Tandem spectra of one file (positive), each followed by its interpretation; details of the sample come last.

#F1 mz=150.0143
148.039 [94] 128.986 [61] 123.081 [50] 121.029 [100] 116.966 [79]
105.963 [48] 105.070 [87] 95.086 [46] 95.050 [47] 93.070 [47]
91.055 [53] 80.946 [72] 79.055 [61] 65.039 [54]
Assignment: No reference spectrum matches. Formula: undetermined. Observed at 83 s.

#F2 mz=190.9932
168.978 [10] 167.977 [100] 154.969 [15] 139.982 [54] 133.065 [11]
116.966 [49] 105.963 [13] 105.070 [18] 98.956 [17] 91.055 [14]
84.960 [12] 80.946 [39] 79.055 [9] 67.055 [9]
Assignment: Reads as inorganic or metal-containing ion. Confidence 0.80. Observed at 82 s.

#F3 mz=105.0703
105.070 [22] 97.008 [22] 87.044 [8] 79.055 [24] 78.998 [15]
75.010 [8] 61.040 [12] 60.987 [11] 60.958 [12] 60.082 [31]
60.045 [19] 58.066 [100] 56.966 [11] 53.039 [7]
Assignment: Best ion formula, uncertain: C8H9+. May be an in-source fragment. Observed at 81 s.

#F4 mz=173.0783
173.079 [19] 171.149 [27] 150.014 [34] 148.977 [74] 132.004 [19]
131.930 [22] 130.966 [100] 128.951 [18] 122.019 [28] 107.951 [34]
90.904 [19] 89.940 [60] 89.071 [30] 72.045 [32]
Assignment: Best ion formula, uncertain: C6H14NaO4+. The call may need more than this one scan. Some main peaks are unassigned, so the spectrum may be mixed. Observed at 80 s.

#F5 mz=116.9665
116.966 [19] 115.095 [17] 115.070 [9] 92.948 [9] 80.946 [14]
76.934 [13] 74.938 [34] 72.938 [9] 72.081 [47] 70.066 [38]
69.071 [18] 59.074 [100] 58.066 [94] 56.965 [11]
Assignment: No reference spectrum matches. Formula: undetermined. Losses from the precursor: 2 H2O to 80.946. Observed at 82 s.

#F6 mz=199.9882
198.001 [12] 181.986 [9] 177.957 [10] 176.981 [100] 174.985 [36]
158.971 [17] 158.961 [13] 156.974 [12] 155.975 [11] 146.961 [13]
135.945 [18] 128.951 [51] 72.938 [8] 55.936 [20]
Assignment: Reads as inorganic or metal-containing ion. Confidence 0.80. Observed at 80 s.

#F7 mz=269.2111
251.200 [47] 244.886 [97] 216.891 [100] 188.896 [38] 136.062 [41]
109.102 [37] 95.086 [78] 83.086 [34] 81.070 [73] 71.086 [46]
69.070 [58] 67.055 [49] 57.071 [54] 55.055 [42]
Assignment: Ion formula C16H29O3+; adduct and structure open. Confidence 0.97. Observed at 83 s.
Annotated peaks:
- 55.055 C4H7+
- 57.071 C4H9+
- 67.055 C5H7+
- 69.070 C5H9+
- 71.086 C5H11+ loss of C11H18O3
- 81.070 C6H9+ loss of C10H20O3
- 83.086 C6H11+ loss of C10H18O3
- 95.086 C7H11+ loss of C9H18O3
- 109.102 C8H13+ loss of C8H16O3

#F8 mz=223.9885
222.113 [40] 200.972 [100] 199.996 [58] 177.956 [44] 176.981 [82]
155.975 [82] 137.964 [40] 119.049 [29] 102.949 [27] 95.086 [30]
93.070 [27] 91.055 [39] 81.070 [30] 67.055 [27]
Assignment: Reads as inorganic or metal-containing ion. A better scan would help confirm this. Confidence 0.78. Observed at 81 s.

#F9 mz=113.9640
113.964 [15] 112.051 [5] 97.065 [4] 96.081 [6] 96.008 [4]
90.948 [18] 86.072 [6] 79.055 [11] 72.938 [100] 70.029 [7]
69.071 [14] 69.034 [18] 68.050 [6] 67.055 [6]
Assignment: Probably not a sample metabolite as such: iron adduct ion, FeC2H4NO+. A better scan would help confirm this. Confidence 0.95. Observed at 84 s.

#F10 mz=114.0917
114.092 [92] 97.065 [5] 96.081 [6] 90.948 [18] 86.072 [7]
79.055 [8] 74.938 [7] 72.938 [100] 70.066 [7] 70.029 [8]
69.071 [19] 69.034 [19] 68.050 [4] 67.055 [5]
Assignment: Best ion formula, uncertain: C6H12NO+. Observed at 85 s.

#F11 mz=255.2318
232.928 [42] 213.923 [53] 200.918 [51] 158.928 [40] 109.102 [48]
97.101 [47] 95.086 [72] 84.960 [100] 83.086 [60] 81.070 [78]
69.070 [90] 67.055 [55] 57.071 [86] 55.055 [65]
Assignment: Ion formula C16H31O2+; adduct and structure open. Confidence 1.00. Observed at 82 s.
Annotated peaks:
- 55.055 C4H7+
- 57.071 C4H9+ loss of C12H22O2
- 67.055 C5H7+ loss of C11H24O2
- 69.070 C5H9+ loss of C11H22O2
- 81.070 C6H9+ loss of C10H22O2
- 83.086 C6H11+ loss of C10H20O2
- 95.086 C7H11+ loss of C9H20O2
- 97.101 C7H13+ loss of C9H18O2
- 109.102 C8H13+ loss of C8H18O2

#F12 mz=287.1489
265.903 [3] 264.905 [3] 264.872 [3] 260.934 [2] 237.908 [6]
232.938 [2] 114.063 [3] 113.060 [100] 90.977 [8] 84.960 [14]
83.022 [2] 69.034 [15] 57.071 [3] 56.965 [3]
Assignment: [M+H]+ of C14H22O6; best candidate, uncertain: C=C(C)C(=O)OCCOCCOCCOC(=O)C(=C)C. Confidence 0.70. Observed at 85 s.
Possible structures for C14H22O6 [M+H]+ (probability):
- C=C(C)C(=O)OCCOCCOCCOC(=O)C(=C)C, p=0.70
- something else, p=0.30
Annotated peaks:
- 69.034 C4H5O+
- 113.060 C6H9O2+ loss of C8H14O4

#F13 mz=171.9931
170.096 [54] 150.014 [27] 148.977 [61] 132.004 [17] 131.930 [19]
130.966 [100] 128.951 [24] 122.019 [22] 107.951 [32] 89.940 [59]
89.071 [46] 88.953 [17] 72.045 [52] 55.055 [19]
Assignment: Reads as inorganic or metal-containing ion. A better scan would help confirm this. Confidence 0.78. Observed at 80 s.

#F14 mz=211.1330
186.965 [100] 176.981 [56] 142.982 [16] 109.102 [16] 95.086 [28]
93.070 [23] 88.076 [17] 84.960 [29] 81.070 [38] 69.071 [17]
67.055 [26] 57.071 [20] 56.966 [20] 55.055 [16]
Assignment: Best ion formula, uncertain: C12H19O3+. Some main peaks are unassigned, so the spectrum may be mixed. Observed at 78 s.

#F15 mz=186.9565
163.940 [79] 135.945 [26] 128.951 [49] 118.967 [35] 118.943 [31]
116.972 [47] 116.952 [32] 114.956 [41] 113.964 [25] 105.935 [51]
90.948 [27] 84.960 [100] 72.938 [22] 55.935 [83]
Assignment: Reads as inorganic or metal-containing ion. Confidence 0.80. Observed at 81 s.

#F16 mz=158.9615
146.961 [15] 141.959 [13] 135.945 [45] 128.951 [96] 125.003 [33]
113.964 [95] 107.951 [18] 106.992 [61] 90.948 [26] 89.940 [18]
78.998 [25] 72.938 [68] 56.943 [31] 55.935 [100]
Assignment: Reads as inorganic or metal-containing ion. Confidence 0.80. Observed at 79 s.

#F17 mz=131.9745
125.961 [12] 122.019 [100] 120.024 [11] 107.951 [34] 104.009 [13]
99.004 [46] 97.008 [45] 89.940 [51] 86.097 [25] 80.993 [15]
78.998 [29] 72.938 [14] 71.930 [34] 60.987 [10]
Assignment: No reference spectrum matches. Formula: undetermined. Observed at 81 s.

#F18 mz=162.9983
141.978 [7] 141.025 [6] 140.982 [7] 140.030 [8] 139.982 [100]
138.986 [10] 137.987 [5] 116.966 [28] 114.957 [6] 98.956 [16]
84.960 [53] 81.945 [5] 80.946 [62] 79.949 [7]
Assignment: Reads as inorganic or metal-containing ion. Confidence 0.80. Observed at 83 s.

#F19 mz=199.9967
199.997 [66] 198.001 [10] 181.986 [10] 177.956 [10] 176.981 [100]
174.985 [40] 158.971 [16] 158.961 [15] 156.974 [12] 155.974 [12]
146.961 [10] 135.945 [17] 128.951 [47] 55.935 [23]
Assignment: Reads as inorganic or metal-containing ion. Confidence 0.80. Observed at 82 s.

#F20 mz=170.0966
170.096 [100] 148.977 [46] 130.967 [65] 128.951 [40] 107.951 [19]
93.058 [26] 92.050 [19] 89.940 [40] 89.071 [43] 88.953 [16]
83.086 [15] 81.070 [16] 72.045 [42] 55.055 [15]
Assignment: Best ion formula, uncertain: C12H12N+. Some main peaks are unassigned, so the spectrum may be mixed. Observed at 83 s.

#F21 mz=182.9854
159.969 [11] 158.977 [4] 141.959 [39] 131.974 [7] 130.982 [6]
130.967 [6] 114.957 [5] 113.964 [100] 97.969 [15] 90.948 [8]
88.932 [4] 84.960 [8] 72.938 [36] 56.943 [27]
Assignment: Reads as inorganic or metal-containing ion. Confidence 0.80. Observed at 79 s.

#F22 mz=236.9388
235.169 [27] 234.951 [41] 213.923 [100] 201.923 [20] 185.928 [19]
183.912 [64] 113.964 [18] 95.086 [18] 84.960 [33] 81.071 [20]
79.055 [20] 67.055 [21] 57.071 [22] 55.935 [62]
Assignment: Reads as inorganic or metal-containing ion. A better scan would help confirm this. Confidence 0.78. Observed at 79 s.

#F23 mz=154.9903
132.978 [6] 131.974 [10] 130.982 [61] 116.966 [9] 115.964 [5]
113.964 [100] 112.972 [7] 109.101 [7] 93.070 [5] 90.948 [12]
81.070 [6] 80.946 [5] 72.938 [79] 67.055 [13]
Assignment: Probably not a sample metabolite as such: iron adduct ion, FeC4H7N2O+. A better scan would help confirm this. Confidence 0.92. Observed at 85 s.

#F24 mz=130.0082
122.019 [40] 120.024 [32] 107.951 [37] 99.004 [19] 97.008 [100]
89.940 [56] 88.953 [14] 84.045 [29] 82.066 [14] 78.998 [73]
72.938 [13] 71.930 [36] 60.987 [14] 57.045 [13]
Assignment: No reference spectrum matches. Formula: undetermined. Observed at 80 s.

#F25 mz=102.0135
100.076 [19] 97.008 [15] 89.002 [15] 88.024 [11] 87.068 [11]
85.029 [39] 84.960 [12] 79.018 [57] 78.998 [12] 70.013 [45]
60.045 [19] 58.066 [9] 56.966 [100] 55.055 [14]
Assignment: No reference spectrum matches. Formula: undetermined. Observed at 80 s.

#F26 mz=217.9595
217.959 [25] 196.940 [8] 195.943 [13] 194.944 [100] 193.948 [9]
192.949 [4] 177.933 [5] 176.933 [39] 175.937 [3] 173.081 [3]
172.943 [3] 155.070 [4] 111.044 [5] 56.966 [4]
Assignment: Reads as inorganic or metal-containing ion. Confidence 0.80. Observed at 84 s.

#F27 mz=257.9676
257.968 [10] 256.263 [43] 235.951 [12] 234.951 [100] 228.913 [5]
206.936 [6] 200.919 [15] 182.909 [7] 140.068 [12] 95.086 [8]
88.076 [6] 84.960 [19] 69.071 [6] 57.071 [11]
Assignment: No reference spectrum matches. Formula: undetermined. By mass alone: 57.071 C4H9+. Observed at 78 s.

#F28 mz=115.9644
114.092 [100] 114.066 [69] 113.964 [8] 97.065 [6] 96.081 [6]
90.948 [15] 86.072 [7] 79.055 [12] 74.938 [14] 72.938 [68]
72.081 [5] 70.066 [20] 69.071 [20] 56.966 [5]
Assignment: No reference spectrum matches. Formula: undetermined. Observed at 84 s.

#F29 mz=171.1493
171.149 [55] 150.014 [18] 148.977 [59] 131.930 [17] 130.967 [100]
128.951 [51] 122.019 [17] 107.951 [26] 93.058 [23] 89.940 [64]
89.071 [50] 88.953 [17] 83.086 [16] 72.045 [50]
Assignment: Best ion formula, uncertain: C9H19N2O+. A better scan would help confirm this. Some main peaks are unassigned, so the spectrum may be mixed. Observed at 79 s.

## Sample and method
MS platform: Q Exactive
Sample metadata: run type: blank; method: C8 column, positive mode, Q Exactive
Dataset: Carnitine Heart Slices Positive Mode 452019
